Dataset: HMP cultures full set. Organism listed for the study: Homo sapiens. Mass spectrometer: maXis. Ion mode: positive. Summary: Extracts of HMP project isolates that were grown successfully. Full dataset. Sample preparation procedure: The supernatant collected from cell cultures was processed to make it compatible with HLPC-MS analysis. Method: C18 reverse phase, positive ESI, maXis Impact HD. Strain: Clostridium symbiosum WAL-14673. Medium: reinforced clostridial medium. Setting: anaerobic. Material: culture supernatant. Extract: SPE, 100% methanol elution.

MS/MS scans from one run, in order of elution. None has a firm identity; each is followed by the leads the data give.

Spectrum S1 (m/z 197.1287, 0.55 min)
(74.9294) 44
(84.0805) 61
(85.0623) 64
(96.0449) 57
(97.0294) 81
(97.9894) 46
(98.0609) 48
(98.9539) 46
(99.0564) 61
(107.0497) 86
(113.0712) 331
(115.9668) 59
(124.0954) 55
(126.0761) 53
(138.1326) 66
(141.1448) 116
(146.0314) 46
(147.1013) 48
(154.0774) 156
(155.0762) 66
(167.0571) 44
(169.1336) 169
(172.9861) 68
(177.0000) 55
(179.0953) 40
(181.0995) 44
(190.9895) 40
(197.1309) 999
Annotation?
Neutral losses: CO to 169.1336. Fragments with one fitting formula: 113.0712 C5H9N2O+, 107.0497 C7H7O+, 98.0609 C5H8NO+, 97.0294 C5H5O2+, 96.0449 C5H6NO+, 84.0805 C5H10N+. Commonly read as 84.0805 (lysine or pipecolate immonium), though other structures fit.

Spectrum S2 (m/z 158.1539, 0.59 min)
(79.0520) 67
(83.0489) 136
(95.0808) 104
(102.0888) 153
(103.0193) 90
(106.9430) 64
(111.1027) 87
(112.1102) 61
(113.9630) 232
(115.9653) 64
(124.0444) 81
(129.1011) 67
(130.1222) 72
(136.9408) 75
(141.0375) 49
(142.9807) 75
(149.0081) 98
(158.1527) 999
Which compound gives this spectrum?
Ion formula probably C9H20NO+.

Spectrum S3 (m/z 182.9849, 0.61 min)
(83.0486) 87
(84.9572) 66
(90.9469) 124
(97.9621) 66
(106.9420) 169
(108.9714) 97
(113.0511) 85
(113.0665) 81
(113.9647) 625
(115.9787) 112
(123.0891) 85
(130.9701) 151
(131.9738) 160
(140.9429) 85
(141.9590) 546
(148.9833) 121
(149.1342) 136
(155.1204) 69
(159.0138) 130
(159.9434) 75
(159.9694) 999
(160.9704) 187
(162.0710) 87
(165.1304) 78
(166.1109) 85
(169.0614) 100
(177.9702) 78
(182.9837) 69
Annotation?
Reads as inorganic or metal-containing ion. A better scan would help confirm this.

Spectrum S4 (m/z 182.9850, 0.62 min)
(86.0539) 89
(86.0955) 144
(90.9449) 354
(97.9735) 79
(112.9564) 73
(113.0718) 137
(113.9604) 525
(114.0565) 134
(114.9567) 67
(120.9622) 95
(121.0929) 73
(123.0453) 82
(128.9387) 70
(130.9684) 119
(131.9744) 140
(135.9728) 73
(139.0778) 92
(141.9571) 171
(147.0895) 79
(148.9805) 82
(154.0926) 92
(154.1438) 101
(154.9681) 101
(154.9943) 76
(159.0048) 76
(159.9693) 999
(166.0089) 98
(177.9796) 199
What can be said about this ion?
Reads as inorganic or metal-containing ion. A better scan would help confirm this.

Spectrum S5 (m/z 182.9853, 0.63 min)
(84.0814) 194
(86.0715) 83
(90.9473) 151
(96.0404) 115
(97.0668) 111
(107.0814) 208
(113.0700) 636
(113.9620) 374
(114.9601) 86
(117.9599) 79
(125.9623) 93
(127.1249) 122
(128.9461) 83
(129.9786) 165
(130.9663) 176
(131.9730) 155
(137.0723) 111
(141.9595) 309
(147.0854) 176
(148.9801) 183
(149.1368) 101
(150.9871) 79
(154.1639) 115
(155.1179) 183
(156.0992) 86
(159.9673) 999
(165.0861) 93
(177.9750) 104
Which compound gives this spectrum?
Reads as inorganic or metal-containing ion. A better scan would help confirm this.

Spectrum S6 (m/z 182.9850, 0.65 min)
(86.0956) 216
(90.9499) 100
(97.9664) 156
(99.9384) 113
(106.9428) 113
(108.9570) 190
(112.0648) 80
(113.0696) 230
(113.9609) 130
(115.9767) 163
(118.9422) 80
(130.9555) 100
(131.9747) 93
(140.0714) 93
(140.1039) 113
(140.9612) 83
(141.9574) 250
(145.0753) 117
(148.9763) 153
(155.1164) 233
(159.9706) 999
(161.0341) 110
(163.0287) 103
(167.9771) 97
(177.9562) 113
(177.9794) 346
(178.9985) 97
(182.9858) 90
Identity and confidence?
Reads as inorganic or metal-containing ion. A better scan would help confirm this.

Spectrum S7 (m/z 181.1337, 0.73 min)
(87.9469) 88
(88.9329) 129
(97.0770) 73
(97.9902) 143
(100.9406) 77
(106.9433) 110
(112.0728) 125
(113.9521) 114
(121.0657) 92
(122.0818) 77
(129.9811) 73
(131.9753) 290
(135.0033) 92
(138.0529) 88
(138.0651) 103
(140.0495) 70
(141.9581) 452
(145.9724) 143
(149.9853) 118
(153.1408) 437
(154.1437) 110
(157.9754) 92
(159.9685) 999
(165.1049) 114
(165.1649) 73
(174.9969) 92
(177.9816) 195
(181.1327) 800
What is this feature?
Ion formula probably C10H17N2O+. A better scan would help confirm this. Some main peaks are unassigned, so the spectrum may be mixed.

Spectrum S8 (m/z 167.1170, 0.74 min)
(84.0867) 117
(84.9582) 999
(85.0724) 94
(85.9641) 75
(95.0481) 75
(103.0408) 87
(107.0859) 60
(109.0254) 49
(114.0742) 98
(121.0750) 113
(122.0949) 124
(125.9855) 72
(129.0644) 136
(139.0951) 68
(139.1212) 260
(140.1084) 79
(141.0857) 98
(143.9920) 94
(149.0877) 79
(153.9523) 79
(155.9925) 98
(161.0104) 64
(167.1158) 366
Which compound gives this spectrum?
Ion formula probably C9H15N2O+. A better scan would help confirm this.

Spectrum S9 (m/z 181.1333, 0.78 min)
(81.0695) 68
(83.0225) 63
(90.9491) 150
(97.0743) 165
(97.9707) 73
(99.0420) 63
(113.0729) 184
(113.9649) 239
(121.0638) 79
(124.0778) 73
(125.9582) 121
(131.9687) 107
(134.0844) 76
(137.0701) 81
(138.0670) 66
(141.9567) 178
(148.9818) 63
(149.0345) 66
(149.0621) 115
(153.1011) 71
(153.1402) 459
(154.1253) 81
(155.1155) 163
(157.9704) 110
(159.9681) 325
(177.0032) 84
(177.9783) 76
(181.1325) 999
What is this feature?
Ion formula probably C10H17N2O+. Some main peaks are unassigned, so the spectrum may be mixed.

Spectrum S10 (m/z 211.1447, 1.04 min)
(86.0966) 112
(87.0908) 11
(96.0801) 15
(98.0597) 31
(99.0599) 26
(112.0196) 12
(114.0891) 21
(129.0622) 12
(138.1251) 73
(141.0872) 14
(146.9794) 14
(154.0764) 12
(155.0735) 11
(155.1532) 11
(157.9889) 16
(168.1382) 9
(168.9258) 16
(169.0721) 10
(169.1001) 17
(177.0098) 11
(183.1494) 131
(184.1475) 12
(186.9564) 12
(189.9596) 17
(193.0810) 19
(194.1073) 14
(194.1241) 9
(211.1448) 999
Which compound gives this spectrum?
Tentatively Cyclo(proline-leucine), CC(C)CC1NC(=O)C2CCCN2C1=O or a related isomer (C11H18N2O2, [M+H]+). Likely class: Carboxylic acids and derivatives.
Assigned peaks: 211.1448 C11H19N2O2+ precursor; 183.1494 C10H19N2O+ (loss of CO); 168.1382 C10H18NO+ (loss of HNCO); 155.1532 C9H19N2+ (loss of C2O2); 98.0597 C5H8NO+; 96.0801 C6H10N+; 87.0908 C4H11N2+; 86.0966 C5H12N+
Possible structures for C11H18N2O2 [M+H]+ (probability): Cyclo(proline-leucine), CC(C)CC1NC(=O)C2CCCN2C1=O (0.32); CCCCC1NC(=O)C2CCCN2C1=O (0.11); none of these (0.57)

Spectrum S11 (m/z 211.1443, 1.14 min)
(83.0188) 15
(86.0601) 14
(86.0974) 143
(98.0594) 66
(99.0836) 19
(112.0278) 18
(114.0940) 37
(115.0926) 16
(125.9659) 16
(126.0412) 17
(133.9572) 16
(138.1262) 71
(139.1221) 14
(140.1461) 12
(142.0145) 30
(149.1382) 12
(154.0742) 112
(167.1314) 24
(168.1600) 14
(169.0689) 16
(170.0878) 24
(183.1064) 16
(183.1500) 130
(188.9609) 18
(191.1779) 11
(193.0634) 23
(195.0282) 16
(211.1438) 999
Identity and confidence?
Tentatively Cyclo(proline-leucine), CC(C)CC1NC(=O)C2CCCN2C1=O or a related isomer (C11H18N2O2, [M+H]+). Likely class: Carboxylic acids and derivatives.
Assigned peaks: 211.1438 C11H19N2O2+ precursor; 183.1500 C10H19N2O+ (loss of CO); 154.0742 C7H10N2O2+•; 139.1221 C8H15N2+ (loss of C3H4O2); 138.1262 C9H16N+ (loss of C2H3NO2); 126.0412 C5H6N2O2+•; 98.0594 C5H8NO+; 86.0974 C5H12N+; 86.0601 C4H8NO+
Possible structures for C11H18N2O2 [M+H]+ (probability): Cyclo(proline-leucine), CC(C)CC1NC(=O)C2CCCN2C1=O (0.56); CCCCC1NC(=O)C2CCCN2C1=O (0.07); none of these (0.37)

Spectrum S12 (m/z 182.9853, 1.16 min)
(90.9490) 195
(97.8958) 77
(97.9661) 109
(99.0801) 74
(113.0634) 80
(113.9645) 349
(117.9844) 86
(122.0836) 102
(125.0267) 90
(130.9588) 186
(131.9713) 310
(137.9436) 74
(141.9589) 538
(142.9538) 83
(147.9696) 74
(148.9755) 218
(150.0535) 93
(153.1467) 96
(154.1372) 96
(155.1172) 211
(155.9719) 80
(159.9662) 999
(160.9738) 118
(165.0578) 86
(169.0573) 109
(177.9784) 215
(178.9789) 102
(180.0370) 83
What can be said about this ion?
Reads as inorganic or metal-containing ion. A better scan would help confirm this.

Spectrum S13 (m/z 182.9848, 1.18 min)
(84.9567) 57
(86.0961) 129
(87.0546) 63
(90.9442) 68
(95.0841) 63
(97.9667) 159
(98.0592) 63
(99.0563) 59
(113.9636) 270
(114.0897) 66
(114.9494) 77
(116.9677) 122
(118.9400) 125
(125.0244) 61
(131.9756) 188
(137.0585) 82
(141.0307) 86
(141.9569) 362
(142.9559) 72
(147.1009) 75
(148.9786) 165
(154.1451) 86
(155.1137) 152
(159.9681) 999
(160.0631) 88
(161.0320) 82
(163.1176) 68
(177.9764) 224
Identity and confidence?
Reads as inorganic or metal-containing ion. A better scan would help confirm this.

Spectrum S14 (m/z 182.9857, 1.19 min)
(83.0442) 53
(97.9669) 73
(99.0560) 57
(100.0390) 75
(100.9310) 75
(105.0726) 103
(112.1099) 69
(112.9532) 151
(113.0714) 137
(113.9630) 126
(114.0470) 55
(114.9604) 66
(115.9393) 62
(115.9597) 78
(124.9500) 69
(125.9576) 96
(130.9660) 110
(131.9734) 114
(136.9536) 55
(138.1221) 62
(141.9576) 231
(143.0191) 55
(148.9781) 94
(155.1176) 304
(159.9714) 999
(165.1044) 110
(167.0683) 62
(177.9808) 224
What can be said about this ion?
Reads as inorganic or metal-containing ion. A better scan would help confirm this.

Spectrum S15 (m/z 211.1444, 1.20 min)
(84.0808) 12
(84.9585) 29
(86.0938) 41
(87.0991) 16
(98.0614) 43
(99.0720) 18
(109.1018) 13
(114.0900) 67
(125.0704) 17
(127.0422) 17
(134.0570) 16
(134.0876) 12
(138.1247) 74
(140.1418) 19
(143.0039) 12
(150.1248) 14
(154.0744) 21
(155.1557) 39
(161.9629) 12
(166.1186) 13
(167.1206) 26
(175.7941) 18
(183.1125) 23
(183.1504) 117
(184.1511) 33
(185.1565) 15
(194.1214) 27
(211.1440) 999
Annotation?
The ion is C11H19N2O2+.
